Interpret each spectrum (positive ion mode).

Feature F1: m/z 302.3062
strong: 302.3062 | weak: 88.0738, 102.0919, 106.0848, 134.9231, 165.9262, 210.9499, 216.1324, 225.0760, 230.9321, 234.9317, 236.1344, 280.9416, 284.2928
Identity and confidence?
The ion is C18H40NO2+. Eluted at 5.0 min.

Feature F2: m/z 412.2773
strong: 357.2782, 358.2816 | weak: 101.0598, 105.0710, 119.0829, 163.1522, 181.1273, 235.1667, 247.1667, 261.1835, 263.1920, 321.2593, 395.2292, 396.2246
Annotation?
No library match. Formula: undetermined. Low-mass fragments fit 101.0598 C5H9O2+. Eluted at 5.9 min.

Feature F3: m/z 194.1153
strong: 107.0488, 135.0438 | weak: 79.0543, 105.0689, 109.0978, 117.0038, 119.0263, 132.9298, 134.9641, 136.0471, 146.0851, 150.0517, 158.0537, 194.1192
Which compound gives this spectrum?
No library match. Formula: undetermined. Low-mass fragments fit 105.0689 C8H9+. Eluted at 4.6 min.

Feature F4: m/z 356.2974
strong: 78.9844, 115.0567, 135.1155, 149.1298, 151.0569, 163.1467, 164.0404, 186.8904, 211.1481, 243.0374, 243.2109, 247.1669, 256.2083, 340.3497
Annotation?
Best ion formula, uncertain: C24H38NO+. A better scan would help confirm this. Much of the strong signal is not assigned to this ion. Eluted at 6.2 min.

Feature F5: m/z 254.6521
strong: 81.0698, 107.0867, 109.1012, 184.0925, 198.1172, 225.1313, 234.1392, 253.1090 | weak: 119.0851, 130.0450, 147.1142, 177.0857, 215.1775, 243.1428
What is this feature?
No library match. Formula: undetermined. Eluted at 5.9 min.

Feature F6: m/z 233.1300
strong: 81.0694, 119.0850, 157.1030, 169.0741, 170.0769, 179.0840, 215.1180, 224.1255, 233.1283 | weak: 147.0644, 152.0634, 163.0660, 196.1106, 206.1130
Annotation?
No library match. Formula: undetermined. Low-mass fragments fit 119.0850 C9H11+, 81.0694 C6H9+. Eluted at 4.9 min.

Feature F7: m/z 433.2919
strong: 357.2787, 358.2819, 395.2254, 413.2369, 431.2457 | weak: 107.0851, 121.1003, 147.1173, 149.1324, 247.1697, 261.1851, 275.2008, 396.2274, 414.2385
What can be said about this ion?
The ion is C24H42NaO5+. Another ion of the same compound would help confirm this. Much of the strong signal is not assigned to this ion. Eluted at 5.9 min.

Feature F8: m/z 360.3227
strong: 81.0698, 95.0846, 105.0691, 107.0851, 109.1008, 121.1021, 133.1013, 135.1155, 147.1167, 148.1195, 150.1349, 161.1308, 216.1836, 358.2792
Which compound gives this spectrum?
Best ion formula, uncertain: C22H43NNaO+. Another ion of the same compound would help confirm this. Eluted at 6.0 min.

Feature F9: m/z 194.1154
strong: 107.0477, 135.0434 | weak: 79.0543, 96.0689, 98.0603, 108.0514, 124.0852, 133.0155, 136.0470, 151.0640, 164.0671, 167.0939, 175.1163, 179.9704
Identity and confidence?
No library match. Formula: undetermined. Low-mass fragments fit 98.0603 C5H8NO+. Eluted at 5.2 min.

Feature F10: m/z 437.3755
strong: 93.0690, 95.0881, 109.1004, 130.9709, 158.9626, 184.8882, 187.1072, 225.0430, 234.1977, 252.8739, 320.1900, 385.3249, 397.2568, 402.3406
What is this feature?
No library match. Formula: undetermined. Low-mass fragments fit 109.1004 C8H13+, 93.0690 C7H9+. Eluted at 6.4 min.

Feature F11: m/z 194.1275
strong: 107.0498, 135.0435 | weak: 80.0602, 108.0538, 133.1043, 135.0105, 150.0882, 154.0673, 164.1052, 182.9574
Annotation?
Best ion formula, uncertain: C10H16N3O+. This spectrum alone may not be enough to confirm it. Eluted at 4.7 min.

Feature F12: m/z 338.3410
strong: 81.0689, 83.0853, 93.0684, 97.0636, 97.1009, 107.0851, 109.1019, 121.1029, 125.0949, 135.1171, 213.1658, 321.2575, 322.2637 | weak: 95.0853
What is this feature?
Best ion formula, uncertain: C22H44NO+. Much of the strong signal is not assigned to this ion. Eluted at 6.0 min.

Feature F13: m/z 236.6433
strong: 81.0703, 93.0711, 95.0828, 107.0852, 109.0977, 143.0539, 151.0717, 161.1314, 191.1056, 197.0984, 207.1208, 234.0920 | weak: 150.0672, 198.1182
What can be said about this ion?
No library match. Formula: undetermined. Eluted at 5.9 min.

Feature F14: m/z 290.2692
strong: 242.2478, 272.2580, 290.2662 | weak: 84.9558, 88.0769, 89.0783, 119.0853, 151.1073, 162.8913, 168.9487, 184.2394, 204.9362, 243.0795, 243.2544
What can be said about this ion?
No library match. Candidate ion formulas, none certain: C16H36NO3+ (score 0.76, explains 34%). Top candidate: [M+H]+ of C16H35NO3. Under C16H36NO3+: assigned ions: 272.2580 C16H34NO2+, 242.2478 C15H32NO+, 119.0853 C9H11+. Neutral losses: H2O to 272.2580. Eluted at 4.4 min.

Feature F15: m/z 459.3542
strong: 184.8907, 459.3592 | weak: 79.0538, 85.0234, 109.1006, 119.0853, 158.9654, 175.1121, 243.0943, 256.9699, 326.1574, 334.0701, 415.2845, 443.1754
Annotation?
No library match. Formula: undetermined. Low-mass fragments fit 119.0853 C9H11+, 109.1006 C8H13+, 79.0538 C6H7+. Eluted at 6.4 min.

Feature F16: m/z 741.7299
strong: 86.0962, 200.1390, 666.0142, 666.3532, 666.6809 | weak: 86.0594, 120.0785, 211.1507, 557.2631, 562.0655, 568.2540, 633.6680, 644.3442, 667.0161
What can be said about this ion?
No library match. Formula: undetermined. Low-mass fragments fit 86.0962 C5H12N+, 86.0594 C4H8NO+. Often a marker: 86.0962 (leucine or isoleucine immonium); isomers are possible. Eluted at 3.6 min.

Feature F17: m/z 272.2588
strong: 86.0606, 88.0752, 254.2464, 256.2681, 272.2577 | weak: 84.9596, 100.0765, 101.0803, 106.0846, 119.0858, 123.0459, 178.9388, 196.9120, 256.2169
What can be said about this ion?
C16H34NO2+; most likely C16H33NO2 as [M+H]+. No structure assigned. Estimated probability 0.77. Eluted at 4.5 min.
Annotated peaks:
- 86.0606 C4H8NO+
- 88.0752 C4H10NO+
- 100.0765 C5H10NO+
- 119.0858 C9H11+
- 254.2464 C16H32NO+
- 272.2577 C16H34NO2+ (precursor)

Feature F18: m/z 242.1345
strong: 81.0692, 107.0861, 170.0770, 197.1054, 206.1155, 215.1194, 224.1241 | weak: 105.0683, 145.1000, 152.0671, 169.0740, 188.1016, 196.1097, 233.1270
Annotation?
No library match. Formula: undetermined. Neutral losses: H2O to 224.1241, 3 H2O to 188.1016. Low-mass fragments fit 107.0861 C8H11+. Eluted at 4.8 min.

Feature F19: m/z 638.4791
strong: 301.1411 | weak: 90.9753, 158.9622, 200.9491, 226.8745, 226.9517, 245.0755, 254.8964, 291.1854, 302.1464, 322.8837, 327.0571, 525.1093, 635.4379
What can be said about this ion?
Best ion formula, uncertain: C33H69NO8P+. A better scan would help confirm this. Estimated probability 0.75. Eluted at 6.5 min.
Annotated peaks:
- 301.1411 C11H26O7P+

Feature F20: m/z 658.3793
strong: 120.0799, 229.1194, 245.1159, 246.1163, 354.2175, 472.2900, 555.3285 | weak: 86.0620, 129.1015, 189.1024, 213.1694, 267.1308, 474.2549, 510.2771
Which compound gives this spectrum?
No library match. Formula: undetermined. Low-mass fragments fit 120.0799 C8H10N+. Often a marker: 120.0799 (phenylalanine immonium); isomers are possible. Eluted at 3.5 min.

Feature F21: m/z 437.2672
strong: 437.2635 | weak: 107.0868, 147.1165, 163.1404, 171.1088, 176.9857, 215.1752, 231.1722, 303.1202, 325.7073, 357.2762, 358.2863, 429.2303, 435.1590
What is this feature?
Best ion formula, uncertain: C26H38NaO4+. A better scan would help confirm this. Eluted at 6.0 min.

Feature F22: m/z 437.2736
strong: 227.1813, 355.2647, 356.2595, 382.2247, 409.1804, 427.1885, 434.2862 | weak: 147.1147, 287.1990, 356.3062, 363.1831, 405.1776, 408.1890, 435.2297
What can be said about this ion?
Best ion formula, uncertain: C25H41O4S+. A better scan would help confirm this. Eluted at 4.9 min.

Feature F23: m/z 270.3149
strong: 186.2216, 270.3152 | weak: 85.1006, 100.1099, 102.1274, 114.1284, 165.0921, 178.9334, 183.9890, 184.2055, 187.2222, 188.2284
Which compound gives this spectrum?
The ion is C18H40N+. A better scan would help confirm this. Estimated probability 0.95. Eluted at 5.3 min.
Annotated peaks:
- 85.1006 C6H13+
- 102.1274 C6H16N+
- 184.2055 C12H26N+
- 186.2216 C12H28N+
- 270.3152 C18H40N+ (precursor)

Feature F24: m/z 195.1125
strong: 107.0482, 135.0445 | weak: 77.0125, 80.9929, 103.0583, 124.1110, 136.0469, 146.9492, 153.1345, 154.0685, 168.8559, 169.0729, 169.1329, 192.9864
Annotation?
The ion is C10H15N2O2+. A better scan would help confirm this. Estimated probability 0.97. Eluted at 4.3 min.
Annotated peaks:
- 77.0125 C4HN2+
- 107.0482 C7H7O+
- 135.0445 C8H7O2+
Candidates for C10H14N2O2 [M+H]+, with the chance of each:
- 2-aminoethyl 4-(aminomethyl)benzoate, NCCOC(=O)c1ccc(CN)cc1 5%
- N-(2-aminoethyl)-2-(4-hydroxyphenyl)acetamide, NCCNC(=O)Cc1ccc(O)cc1 3%
- 4-[(2-aminoethylamino)methyl]benzoic acid, NCCNCc1ccc(C(=O)O)cc1 3%
- something else 89%

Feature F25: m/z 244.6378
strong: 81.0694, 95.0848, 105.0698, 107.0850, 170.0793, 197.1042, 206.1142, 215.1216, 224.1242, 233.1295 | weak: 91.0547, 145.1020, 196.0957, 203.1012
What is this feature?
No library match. Formula: undetermined. Eluted at 4.9 min.

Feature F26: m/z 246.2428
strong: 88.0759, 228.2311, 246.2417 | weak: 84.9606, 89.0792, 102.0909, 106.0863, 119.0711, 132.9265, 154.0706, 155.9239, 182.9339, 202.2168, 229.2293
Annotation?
The ion is C14H32NO2+. Estimated probability 1.00. Eluted at 3.6 min.
Annotated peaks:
- 88.0759 C4H10NO+
- 102.0909 C5H12NO+
- 106.0863 C4H12NO2+
- 202.2168 C12H28NO+
- 228.2311 C14H30NO+
- 246.2417 C14H32NO2+ (precursor)
Candidates, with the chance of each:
- Myristic acid, CCCCCCCCCCCCCC(=O)O as [M+NH4]+ 30%
- 2-[decyl(2-hydroxyethyl)amino]ethanol, CCCCCCCCCCN(CCO)CCO as [M+H]+ 30%
- something else 40%

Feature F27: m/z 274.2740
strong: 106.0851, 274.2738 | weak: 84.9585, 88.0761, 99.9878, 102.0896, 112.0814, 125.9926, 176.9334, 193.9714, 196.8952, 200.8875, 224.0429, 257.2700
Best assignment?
Best ion formula, uncertain: C16H36NO2+. Eluted at 4.3 min.

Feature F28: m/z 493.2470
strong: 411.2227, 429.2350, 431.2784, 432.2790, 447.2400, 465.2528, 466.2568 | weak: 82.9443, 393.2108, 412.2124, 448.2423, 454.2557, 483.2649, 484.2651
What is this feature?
Best ion formula, uncertain: C27H33N4O5+. A better scan would help confirm this. Much of the strong signal is not assigned to this ion. Eluted at 4.9 min.

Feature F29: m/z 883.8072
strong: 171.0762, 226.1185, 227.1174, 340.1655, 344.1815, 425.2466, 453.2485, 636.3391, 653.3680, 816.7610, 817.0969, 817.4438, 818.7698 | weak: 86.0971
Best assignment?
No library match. Formula: undetermined. Low-mass fragments fit 171.0762 C7H11N2O3+, 86.0971 C5H12N+. Often a marker: 86.0971 (leucine or isoleucine immonium); isomers are possible. Eluted at 3.6 min.

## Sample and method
Acquired on: maXis
Run details: extract: methanol; run type: medium control; medium: reinforced clostridial medium with bile salts; time: 72 h anaerobic incubation; strain: Clostridiales bacterium 4_1_37FAA; method: polar C18 reverse phase, positive ESI, maXis Q-ToF
Study: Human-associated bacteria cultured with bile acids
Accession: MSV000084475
